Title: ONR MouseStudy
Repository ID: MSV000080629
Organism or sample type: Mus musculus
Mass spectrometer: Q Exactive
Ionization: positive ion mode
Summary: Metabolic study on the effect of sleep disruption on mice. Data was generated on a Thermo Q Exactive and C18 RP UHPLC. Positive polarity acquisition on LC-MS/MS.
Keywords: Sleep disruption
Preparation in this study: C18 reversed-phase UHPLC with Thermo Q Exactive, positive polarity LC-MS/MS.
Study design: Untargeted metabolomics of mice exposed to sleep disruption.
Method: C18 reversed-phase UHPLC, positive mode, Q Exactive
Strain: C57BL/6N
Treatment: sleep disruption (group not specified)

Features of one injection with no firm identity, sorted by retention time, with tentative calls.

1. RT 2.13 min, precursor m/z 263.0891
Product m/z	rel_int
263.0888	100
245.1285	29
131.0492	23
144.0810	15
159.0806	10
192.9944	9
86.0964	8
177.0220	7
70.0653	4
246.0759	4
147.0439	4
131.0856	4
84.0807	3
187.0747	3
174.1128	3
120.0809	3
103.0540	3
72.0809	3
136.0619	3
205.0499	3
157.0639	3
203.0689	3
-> By mass alone: 174.1128 C8H16NO3+, 144.0810 C10H10N+, 131.0856 C10H11+, 120.0809 C8H10N+, 103.0540 C8H7+, 86.0964 C5H12N+, 84.0807 C5H10N+, 72.0809 C4H10N+, 70.0653 C4H8N+.

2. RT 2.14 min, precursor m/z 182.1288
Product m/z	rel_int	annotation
182.1288	100	C9H16N3O+ (precursor)
139.0740	17	C6H9N3O+•
126.0662	14	C5H8N3O+ loss of C4H8
140.0820	7	C6H10N3O+ loss of C3H6
112.1120	2	C7H14N+ loss of C2H2N2O
113.9637	1
124.0504	1	C5H6N3O+ loss of C4H10
154.1339	1	C8H16N3+ loss of CO
127.0700	1
141.0858	1
70.0654	1
-> Ion C9H16N3O+, likely [M+H]+ of C9H15N3O; structure open. Confidence 0.88.

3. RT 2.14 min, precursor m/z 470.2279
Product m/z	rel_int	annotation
220.0970	100	C12H14NO3+
308.1961	80	C16H26N3O3+
163.0390	64	C9H7O3+
72.0811	37	C4H10N+
470.2288	32	C25H32N3O6+ (precursor)
291.1696	26	C16H23N2O3+
309.1993	15
237.1234	14	C12H17N2O3+
221.1003	12
183.0651	8	C9H11O4+
70.0655	7	C4H8N+
164.0423	6
86.0966	5	C5H12N+
219.1132	4	C12H15N2O2+
234.1125	4	C13H16NO3+
292.1726	4
290.1860	4
129.1384	3
155.0704	3
129.1021	3
123.0439	3
145.0282	3
-> Tentatively NCCCN(CCCCNC(=O)C=Cc1ccc(O)c(O)c1)C(=O)C=Cc1ccc(O)c(O)c1 or a related isomer (C25H31N3O6, [M+H]+). Confidence 0.52.
Possible structures for C25H31N3O6 [M+H]+ (probability): Di-caffeoyl-spermidine, O=C(C=Cc1ccc(O)c(O)c1)NCCCCNCCCNC(=O)C=Cc1ccc(O)c(O)c1: 0.30; NCCCCN(CCCNC(=O)C=Cc1ccc(O)c(O)c1)C(=O)C=Cc1ccc(O)c(O)c1: 0.11; NCCCN(CCCCNC(=O)C=Cc1ccc(O)c(O)c1)C(=O)C=Cc1ccc(O)c(O)c1: 0.06; not listed: 0.53

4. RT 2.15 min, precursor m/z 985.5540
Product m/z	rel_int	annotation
493.2809	100
494.2839	25
265.0858	22
155.1179	14	C8H15N2O+
229.2023	10	C11H25N4O+
251.0701	9	C16H11O3+
98.0964	8	C6H12N+
214.1914	6	C11H24N3O+
100.0757	5	C5H10NO+
464.2540	4
129.1385	3
450.2384	3
112.1121	3
-> Ion formula probably C56H73N8O8+. Confidence 0.62.

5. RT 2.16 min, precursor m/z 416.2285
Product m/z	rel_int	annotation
202.1073	100	C9H16NO4+
416.2280	53	C20H34NO8+ (precursor)
216.1232	51	C10H18NO4+
86.0965	42
123.1168	38	C9H15+
381.1902	33	C20H29O7+ loss of H2O + NH3
255.0650	31
317.1741	24	C19H25O4+ loss of CH9NO4
345.1697	22	C20H25O5+ loss of H9NO3
145.0496	21	C6H9O4+
70.0654	21
363.1798	19	C20H27O6+ loss of 2 H2O + NH3
72.0810	19
84.0809	17
81.0701	13	C6H9+
271.1687	13	C18H23O2+
159.0654	11	C7H11O4+
129.1021	11
203.1104	10
289.1797	10	C18H25O3+
147.0437	10	C9H7O2+
382.1946	9
-> Ion formula probably C20H34NO8+. A better scan would help confirm this. Confidence 0.75.

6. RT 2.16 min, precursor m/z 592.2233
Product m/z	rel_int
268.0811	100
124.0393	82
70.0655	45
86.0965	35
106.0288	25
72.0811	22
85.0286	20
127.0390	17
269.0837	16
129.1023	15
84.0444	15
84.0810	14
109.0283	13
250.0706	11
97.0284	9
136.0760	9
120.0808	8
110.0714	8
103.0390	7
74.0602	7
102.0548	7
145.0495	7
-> Formula candidates: C25H38NO15+, score 0.75. Under C25H38NO15+: assigned ions: 268.0811 C12H14NO6+, 250.0706 C12H12NO5+, 145.0495 C6H9O4+, 127.0390 C6H7O3+, 109.0283 C6H5O2+, 103.0390 C4H7O3+, 97.0284 C5H5O2+, 85.0286 C4H5O2+.

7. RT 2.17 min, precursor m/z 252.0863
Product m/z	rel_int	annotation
120.0808	100	C8H10N+ phenylalanine immonium
206.0813	98	C11H12NO3+ loss of CH2O2
188.0706	36	C11H10NO2+ loss of CH2O2 + H2O
207.0846	14
146.0601	14	C9H8NO+
121.0842	8
118.0652	5	C8H8N+
189.0740	5
166.0863	4
-> Likely n-carboxyacetyl-d-phenylalanine, O=C(O)CC(=O)NC(Cc1ccccc1)C(=O)O (C12H13NO5, [M+H]+). Class: Carboxylic acids and derivatives. Confidence 0.75.
Possible structures for C12H13NO5 [M+H]+ (probability): n-carboxyacetyl-d-phenylalanine, O=C(O)CC(=O)NC(Cc1ccccc1)C(=O)O: 0.75; not listed: 0.25

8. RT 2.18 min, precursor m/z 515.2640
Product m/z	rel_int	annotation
515.2627	100	C28H36N4NaO4+ (precursor)
70.0655	28	C4H8N+
86.0965	26	C5H12N+
72.0811	15	C4H10N+
129.1024	11	C6H13N2O+
84.0808	10	C5H10N+
229.1551	9
120.0807	8	C8H10N+
110.0713	7	C5H8N3+
84.0445	7	C4H6NO+
102.0548	5	C4H8NO2+
127.0389	5	C6H7O3+
85.0284	5	C4H5O2+
136.0757	4	C8H10NO+
74.0601	3	C3H8NO+
177.0542	3	C10H9O3+
473.2498	3	C26H34N4NaO3+ loss of C2H2O
163.0391	3	C9H7O3+
213.1230	2	C10H17N2O3+
147.0440	2	C9H7O2+
56.0499	2	C3H6N+
162.0548	2	C9H8NO2+
-> Ion formula probably C28H36N4NaO4+. This ion alone may not settle the call. Confidence 0.71.

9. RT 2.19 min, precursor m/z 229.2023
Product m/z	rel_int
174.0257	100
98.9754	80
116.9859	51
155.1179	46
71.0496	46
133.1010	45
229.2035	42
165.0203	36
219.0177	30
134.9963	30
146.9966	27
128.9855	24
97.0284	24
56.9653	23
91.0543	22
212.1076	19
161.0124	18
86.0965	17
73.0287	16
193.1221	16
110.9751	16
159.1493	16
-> Ion formula probably C11H25N4O+. A better scan would help confirm this. Some main peaks are unassigned, so the spectrum may be mixed.

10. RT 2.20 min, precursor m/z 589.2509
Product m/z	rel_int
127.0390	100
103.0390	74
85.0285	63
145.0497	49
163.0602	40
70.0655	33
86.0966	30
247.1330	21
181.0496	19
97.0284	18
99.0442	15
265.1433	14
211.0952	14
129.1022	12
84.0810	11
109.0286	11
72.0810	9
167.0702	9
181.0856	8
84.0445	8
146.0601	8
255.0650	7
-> Neutral losses: C12H20O10 to 265.1433. By mass alone: 109.0286 C6H5O2+, 103.0390 C4H7O3+, 86.0966 C5H12N+, 85.0285 C4H5O2+, 84.0810 C5H10N+, 84.0445 C4H6NO+, 72.0810 C4H10N+, 70.0655 C4H8N+.

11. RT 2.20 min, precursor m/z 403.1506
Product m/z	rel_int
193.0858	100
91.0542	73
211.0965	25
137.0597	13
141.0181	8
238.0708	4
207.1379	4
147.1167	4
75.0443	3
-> By mass alone: 91.0542 C7H7+. Formula candidates: C20H23N2O7+, score 0.38.

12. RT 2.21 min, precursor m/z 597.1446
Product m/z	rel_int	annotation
207.0653	100	C11H11O4+
175.0391	63	C10H7O3+
147.0441	20	C9H7O2+
119.0492	17	C8H7O+
181.0495	16	C9H9O4+
208.0687	11
176.0424	6
182.1289	5
91.0543	5	C7H7+
70.0655	4
86.0965	3
-> Ion formula probably C26H29O16+. Class: Organooxygen compounds. Confidence 0.79.

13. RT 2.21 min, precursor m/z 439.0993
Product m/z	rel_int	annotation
277.0467	100	C15H10NaO4+
439.0999	45	C21H20NaO9+ (precursor)
278.0501	18
86.0965	4
70.0654	3
-> Ion C21H20NaO9+, likely [M+Na]+ of C21H20O9; structure open. Confidence 0.85.
Possible structures for C21H20O9 [M+Na]+ (probability): Cc1cc(O)c2c(c1)C(=O)c1cccc(OC3OC(CO)C(O)C(O)C3O)c1C2=O: 0.17; Chrysophanein, Cc1cc(OC2OC(CO)C(O)C(O)C2O)c2c(c1)C(=O)c1cccc(O)c1C2=O: 0.09; Toringin, O=c1cc(-c2ccccc2)oc2cc(O)cc(OC3OC(CO)C(O)C(O)C3O)c12: 0.04; not listed: 0.70

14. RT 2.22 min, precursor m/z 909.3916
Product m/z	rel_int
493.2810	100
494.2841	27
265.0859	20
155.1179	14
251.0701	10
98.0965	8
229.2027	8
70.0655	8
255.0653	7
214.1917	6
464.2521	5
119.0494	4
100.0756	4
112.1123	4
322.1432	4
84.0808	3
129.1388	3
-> By mass alone: 98.0965 C6H12N+, 70.0655 C4H8N+.

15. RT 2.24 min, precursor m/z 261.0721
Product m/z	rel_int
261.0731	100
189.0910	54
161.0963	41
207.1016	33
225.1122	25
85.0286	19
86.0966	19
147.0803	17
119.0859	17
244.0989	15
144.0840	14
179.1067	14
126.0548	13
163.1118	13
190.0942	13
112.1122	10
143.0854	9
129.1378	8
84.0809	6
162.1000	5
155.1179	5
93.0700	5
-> By mass alone: 119.0859 C9H11+, 93.0700 C7H9+, 85.0286 C4H5O2+.

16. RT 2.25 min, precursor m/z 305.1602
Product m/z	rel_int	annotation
70.0655	100	C4H8N+
112.0869	56	C5H10N3+
305.1603	11	C15H21N4O3+ (precursor)
71.0688	4
131.1291	4	C5H15N4+
98.0600	4
157.1086	3
113.0903	3
-> Ion formula probably C15H21N4O3+. Confidence 0.54.
Possible structures for C15H20N4O3 [M+H]+ (probability): COc1cc(C=CC(=O)NC2CCCN2C(=N)N)ccc1O (in silico): 0.13; not listed: 0.87

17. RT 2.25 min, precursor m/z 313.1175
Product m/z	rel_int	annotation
126.0549	100	C6H8NO2+
313.1176	81	C17H17N2O4+ (precursor)
188.0705	35	C11H10NO2+
184.0603	34	C8H10NO4+
146.0600	22	C9H8NO+
138.0549	11	C7H8NO2+
170.0600	7	C11H8NO+
130.0651	7	C9H8N+
280.1649	6
127.0584	6
151.0391	6	C8H7O3+
114.0660	5
189.0741	5
136.0392	4	C7H6NO2+
130.0862	4
144.0805	4	C10H10N+
86.0965	4
166.0493	4
267.1123	3
-> Tentatively Calipyridone C, Cc1cc(O)cc(=O)n1C(Cc1c[nH]c2ccccc12)C(=O)O (C17H16N2O4, [M+H]+). Confidence 0.50.
Possible structures for C17H16N2O4 [M+H]+ (probability): Calipyridone C, Cc1cc(O)cc(=O)n1C(Cc1c[nH]c2ccccc12)C(=O)O: 0.50; 2-(2,6-dihydroxyanilino)-3-(1H-indol-3-yl)propanoic acid, O=C(O)C(Cc1c[nH]c2ccccc12)Nc1c(O)cccc1O: 0.03; not listed: 0.47

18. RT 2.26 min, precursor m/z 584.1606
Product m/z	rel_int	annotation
177.0546	100	C10H9O3+
165.0910	75	C10H13O2+
207.1015	60	C12H15O3+
161.0961	59	C11H13O+
137.0960	28	C9H13O+
225.1121	28	C12H17O4+
145.0283	25	C9H5O2+
181.0495	19	C9H9O4+
387.1649	13
189.0910	12	C12H13O2+
178.0580	11
147.0805	10	C10H11O+
166.0944	8
107.0490	7	C7H7O+
208.1048	7
162.0995	6
179.1066	5	C11H15O2+
70.0654	5
85.0285	5	C4H5O2+
109.1013	4	C8H13+
226.1155	4
143.0855	4
-> Ion formula probably C25H30NO15+. A better scan would help confirm this. Confidence 0.84.

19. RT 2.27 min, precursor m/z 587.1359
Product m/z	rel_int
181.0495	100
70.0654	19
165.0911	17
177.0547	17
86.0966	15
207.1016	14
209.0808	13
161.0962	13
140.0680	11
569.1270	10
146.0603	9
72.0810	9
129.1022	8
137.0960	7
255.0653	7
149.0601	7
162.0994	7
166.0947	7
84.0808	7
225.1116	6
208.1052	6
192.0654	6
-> Neutral losses: H2O to 569.1270. By mass alone: 86.0966 C5H12N+, 84.0808 C5H10N+, 72.0810 C4H10N+, 70.0654 C4H8N+. Formula candidates: C23H27N2O16+, score 0.45.

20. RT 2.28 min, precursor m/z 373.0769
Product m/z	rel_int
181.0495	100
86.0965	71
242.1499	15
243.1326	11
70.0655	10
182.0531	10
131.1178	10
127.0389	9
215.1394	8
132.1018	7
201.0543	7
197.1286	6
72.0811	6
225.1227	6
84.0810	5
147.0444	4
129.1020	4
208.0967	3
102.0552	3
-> By mass alone: 86.0965 C5H12N+, 72.0811 C4H10N+, 70.0655 C4H8N+. Formula candidates: C12H19N2NaO8P+, score 0.24.

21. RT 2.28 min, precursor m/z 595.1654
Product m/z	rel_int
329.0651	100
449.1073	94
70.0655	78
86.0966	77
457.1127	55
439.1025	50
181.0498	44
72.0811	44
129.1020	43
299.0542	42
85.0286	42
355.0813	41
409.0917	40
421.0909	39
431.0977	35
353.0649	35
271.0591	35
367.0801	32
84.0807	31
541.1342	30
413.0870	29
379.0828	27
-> Neutral losses: 3 H2O to 541.1342, C6H10O4 to 449.1073, C12H20O10 to 271.0591. By mass alone: 86.0966 C5H12N+, 85.0286 C4H5O2+, 84.0807 C5H10N+, 72.0811 C4H10N+, 70.0655 C4H8N+.

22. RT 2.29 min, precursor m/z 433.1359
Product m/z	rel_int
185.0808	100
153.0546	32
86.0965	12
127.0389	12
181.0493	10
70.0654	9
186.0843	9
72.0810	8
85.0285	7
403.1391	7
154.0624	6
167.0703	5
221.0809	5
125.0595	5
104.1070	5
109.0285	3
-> By mass alone: 86.0965 C5H12N+, 85.0285 C4H5O2+, 72.0810 C4H10N+, 70.0654 C4H8N+. Formula candidates: C19H21N4O8+, score 0.11.
